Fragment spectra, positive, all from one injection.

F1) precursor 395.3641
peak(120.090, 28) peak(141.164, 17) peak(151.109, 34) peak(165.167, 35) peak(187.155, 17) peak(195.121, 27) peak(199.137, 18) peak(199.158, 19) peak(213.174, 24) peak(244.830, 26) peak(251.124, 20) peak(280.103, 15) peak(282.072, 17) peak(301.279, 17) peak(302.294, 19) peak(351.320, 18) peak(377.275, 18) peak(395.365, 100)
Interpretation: Tentative composition C29H47+. A better scan would help confirm this. Much of the strong signal is not assigned to this ion. Observed at 9.5 min.

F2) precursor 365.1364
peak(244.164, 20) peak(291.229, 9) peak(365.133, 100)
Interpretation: Tentative composition C20H22NaO5+. This ion alone may not settle the call. Observed at 9.5 min.

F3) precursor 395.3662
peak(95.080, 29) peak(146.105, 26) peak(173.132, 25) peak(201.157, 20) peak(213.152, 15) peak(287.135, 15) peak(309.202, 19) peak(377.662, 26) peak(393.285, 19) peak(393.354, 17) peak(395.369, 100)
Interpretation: Tentative composition C29H47+. A better scan would help confirm this. Much of the strong signal is not assigned to this ion. Observed at 9.6 min.

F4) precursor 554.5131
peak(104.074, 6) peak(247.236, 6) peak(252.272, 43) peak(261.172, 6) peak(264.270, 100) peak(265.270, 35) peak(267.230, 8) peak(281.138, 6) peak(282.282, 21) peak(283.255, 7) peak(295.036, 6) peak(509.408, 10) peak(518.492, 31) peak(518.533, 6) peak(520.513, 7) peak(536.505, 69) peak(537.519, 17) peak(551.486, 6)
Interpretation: Probably Cer 34:1;O3, C34H67NO4, as [M+H]+. Observed at 9.6 min.
Assigned peaks: m/z 536.505 C34H66NO3+ loss of H2O | m/z 518.492 C34H64NO2+ loss of 2 H2O | m/z 267.230 C17H31O2+ | m/z 264.270 C18H34N+

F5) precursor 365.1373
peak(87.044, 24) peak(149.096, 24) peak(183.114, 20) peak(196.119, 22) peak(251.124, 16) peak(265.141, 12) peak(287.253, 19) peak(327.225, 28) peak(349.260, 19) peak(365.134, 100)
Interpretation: Tentative composition C20H22NaO5+. This ion alone may not settle the call. Observed at 9.6 min.

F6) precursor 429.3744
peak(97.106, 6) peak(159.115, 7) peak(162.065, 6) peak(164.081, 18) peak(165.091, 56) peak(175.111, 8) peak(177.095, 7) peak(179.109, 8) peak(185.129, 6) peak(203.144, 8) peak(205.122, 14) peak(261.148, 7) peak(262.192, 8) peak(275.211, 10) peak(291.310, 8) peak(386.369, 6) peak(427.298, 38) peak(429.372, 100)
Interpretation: Tentative composition C29H49O2+. Observed at 9.7 min.

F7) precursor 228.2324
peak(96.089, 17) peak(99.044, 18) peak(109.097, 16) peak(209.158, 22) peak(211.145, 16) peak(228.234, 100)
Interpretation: Tentative composition C14H30NO+. Observed at 9.8 min.

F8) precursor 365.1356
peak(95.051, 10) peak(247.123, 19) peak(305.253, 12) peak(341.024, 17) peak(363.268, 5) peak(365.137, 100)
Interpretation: The ion is C20H22NaO5+. This ion alone may not settle the call. Observed at 9.8 min.

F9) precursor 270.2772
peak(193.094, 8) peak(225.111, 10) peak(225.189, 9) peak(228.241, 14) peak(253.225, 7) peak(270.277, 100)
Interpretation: Tentative composition C17H36NO+. A better scan would help confirm this. Observed at 9.8 min.

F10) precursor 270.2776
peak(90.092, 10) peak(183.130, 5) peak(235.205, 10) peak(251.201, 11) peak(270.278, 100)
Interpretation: Tentative composition C17H36NO+. Observed at 9.8 min.

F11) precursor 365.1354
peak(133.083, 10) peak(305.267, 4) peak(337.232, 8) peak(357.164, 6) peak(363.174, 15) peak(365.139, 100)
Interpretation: Tentative composition C20H22NaO5+. This ion alone may not settle the call. Observed at 9.9 min.

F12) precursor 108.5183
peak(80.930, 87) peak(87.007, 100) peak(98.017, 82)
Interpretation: Likely inorganic or metal-containing ion. A better scan would help confirm this. Observed at 10.0 min.

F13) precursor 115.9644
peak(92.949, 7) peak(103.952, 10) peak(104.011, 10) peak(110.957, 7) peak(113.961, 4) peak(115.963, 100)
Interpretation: Likely inorganic or metal-containing ion. A better scan would help confirm this. Observed at 10.0 min.

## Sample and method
Species: Homo sapiens
Instrument: maXis
Preparation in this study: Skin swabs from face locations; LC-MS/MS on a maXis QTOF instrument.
Material: facial skin swab
Time: day 1, 24 hours after first use
Treatment: Colgate facial cleanser
Title: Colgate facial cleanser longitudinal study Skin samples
Keywords: Facial cleanser, skin, temporal
